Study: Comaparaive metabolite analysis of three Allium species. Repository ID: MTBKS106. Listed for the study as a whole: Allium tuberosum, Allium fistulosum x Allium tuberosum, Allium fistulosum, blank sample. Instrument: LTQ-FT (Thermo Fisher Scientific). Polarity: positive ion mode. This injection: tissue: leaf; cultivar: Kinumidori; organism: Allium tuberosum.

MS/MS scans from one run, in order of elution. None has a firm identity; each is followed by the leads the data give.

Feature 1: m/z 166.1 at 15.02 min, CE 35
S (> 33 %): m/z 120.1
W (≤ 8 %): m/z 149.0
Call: Ion formula probably C9H12NO2+. A better scan would help confirm this.

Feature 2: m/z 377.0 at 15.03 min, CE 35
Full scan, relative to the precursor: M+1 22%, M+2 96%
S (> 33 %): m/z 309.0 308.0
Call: Likely inorganic or metal-containing ion. Estimated probability 0.80.

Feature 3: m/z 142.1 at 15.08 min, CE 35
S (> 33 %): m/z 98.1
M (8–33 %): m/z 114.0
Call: Ion formula probably C6H12N3O+. A better scan would help confirm this.

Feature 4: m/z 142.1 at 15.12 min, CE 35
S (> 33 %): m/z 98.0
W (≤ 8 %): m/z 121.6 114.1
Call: Ion formula probably C6H12N3O+. A better scan would help confirm this.

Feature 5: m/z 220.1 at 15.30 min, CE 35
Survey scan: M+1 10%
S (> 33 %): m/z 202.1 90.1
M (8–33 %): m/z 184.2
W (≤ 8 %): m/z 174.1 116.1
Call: The ion is C9H18NO5+. A better scan would help confirm this.

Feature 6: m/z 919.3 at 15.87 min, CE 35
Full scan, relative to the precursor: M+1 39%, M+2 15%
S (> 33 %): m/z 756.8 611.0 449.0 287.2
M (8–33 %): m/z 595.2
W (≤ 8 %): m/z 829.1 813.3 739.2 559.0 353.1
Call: Ion formula probably C39H51O25+. A better scan would help confirm this. Estimated probability 0.72.
Chance of each structure for C39H50O25 [M+H]+: CC1OC(OCC2OC(Oc3c(-c4ccc(O)cc4)oc4cc(OC5OC(CO)C(O)C(O)C5O)cc(O)c4c3=O)C(O)C(OC3OC(CO)C(O)C(O)C3O)C2O)C(O)C(O)C1O (0.13); CC1OC(OCC2OC(OC3C(Oc4c(-c5ccc(O)c(O)c5)oc5cc(OC6OC(C)C(O)C(O)C6O)cc(O)c5c4=O)OC(CO)C(O)C3O)C(O)C(O)C2O)C(O)C(O)C1O (0.05); CC1OC(OCC2OC(Oc3c(-c4ccc(O)cc4)oc4cc(OC5OC(CO)C(O)C(O)C5O)cc(O)c4c3=O)C(O)C(O)C2OC2OC(CO)C(O)C(O)C2O)C(O)C(O)C1O (0.03); not listed (0.79)

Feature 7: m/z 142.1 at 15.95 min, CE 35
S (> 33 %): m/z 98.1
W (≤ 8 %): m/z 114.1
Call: Ion formula probably C6H12N3O+. A better scan would help confirm this.

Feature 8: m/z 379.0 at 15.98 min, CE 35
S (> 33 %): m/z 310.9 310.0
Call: Likely inorganic or metal-containing ion. Estimated probability 0.65.

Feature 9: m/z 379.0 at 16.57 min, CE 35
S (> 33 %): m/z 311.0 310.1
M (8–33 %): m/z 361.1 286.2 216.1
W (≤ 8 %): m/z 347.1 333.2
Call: Likely inorganic or metal-containing ion. A better scan would help confirm this. Estimated probability 0.78.

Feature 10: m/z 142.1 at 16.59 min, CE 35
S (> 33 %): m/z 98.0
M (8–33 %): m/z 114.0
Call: Ion formula probably C6H12N3O+. A better scan would help confirm this.

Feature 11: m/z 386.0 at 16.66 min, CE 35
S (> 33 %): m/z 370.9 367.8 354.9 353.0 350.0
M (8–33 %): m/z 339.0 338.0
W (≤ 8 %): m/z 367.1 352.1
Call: Likely inorganic or metal-containing ion. A better scan would help confirm this. Estimated probability 0.78.

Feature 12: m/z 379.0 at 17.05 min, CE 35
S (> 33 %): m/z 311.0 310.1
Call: Likely inorganic or metal-containing ion. A better scan would help confirm this. Estimated probability 0.78.

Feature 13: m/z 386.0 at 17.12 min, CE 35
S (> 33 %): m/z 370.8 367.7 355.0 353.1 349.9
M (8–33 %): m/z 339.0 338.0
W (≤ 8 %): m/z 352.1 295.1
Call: Likely inorganic or metal-containing ion. Estimated probability 0.65.

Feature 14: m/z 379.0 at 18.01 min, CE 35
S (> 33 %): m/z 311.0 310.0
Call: Likely inorganic or metal-containing ion. A better scan would help confirm this. Estimated probability 0.78.

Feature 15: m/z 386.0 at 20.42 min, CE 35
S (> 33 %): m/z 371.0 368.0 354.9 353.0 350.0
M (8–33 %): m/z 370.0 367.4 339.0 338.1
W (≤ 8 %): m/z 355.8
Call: Likely inorganic or metal-containing ion. A better scan would help confirm this. Estimated probability 0.78.

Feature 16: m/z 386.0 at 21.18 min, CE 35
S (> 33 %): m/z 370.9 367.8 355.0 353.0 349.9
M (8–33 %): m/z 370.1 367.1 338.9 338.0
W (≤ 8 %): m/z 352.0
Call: Likely inorganic or metal-containing ion. Estimated probability 0.65.

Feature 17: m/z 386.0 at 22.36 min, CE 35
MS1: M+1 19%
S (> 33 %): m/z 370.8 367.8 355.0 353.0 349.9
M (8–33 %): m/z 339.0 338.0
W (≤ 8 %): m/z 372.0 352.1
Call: Likely inorganic or metal-containing ion. Estimated probability 0.80.

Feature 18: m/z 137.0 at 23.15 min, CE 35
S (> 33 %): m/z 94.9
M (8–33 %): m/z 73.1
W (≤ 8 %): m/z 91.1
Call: Ion formula probably C4H9OS2+. A better scan would help confirm this.

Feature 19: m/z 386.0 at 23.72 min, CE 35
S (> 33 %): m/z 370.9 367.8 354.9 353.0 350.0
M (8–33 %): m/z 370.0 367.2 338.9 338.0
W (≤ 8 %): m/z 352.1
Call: Likely inorganic or metal-containing ion. Estimated probability 0.80.

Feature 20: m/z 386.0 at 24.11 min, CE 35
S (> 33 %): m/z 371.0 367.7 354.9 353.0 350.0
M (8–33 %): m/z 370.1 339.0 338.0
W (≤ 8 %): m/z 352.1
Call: Likely inorganic or metal-containing ion. Estimated probability 0.80.

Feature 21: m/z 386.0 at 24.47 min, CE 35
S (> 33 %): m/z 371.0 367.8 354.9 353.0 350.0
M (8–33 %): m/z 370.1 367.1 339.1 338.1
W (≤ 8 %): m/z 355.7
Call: Likely inorganic or metal-containing ion. Estimated probability 0.65.

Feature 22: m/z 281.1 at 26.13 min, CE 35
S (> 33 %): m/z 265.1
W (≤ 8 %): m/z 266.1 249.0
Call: [M+H]+ of C17H16N2S; best candidate, uncertain: CN(C)c1ccc(C=Cc2nc3ccccc3s2)cc1. Estimated probability 0.52.
Chance of each structure for C17H16N2S [M+H]+: CN(C)c1ccc(C=Cc2nc3ccccc3s2)cc1 (0.52); not listed (0.48)

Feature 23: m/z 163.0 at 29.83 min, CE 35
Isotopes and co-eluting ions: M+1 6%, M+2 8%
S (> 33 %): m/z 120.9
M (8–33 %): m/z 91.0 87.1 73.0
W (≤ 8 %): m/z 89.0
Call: Likely inorganic or metal-containing ion. A better scan would help confirm this. Estimated probability 0.78.

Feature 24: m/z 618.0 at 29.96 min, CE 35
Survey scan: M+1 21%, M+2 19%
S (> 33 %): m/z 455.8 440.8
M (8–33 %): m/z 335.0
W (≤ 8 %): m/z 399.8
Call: Likely inorganic or metal-containing ion. Estimated probability 0.65.

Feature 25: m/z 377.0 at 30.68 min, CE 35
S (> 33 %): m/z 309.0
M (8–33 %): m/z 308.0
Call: Likely inorganic or metal-containing ion. A better scan would help confirm this. Estimated probability 0.78.

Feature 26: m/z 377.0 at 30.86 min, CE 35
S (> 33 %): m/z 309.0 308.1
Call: Likely inorganic or metal-containing ion. A better scan would help confirm this. Estimated probability 0.78.

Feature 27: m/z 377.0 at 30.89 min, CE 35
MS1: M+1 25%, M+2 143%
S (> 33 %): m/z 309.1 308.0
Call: Likely inorganic or metal-containing ion. A better scan would help confirm this. Estimated probability 0.78.

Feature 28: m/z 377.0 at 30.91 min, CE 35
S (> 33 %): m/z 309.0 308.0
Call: Likely inorganic or metal-containing ion. A better scan would help confirm this. Estimated probability 0.78.

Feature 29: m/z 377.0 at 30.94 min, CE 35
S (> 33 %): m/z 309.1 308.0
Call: Likely inorganic or metal-containing ion. A better scan would help confirm this. Estimated probability 0.78.

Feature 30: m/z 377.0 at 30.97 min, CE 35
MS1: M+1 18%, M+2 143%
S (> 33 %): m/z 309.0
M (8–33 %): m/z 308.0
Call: Likely inorganic or metal-containing ion. A better scan would help confirm this. Estimated probability 0.78.

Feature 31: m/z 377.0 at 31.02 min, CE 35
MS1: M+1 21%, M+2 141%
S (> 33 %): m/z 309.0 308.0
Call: Likely inorganic or metal-containing ion. A better scan would help confirm this. Estimated probability 0.78.

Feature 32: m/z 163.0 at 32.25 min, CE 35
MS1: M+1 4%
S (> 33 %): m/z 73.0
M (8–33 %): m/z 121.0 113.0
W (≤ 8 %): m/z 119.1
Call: Ion formula probably C6H11OS2+. A better scan would help confirm this.

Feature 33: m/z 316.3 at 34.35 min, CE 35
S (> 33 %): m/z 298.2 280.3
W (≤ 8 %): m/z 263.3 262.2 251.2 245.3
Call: Ion formula probably C18H38NO3+. A better scan would help confirm this. The spectrum may be mixed.

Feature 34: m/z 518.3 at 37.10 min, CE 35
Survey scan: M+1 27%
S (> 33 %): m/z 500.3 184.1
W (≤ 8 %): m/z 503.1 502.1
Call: Ion formula probably C26H49NO7P+. A better scan would help confirm this.
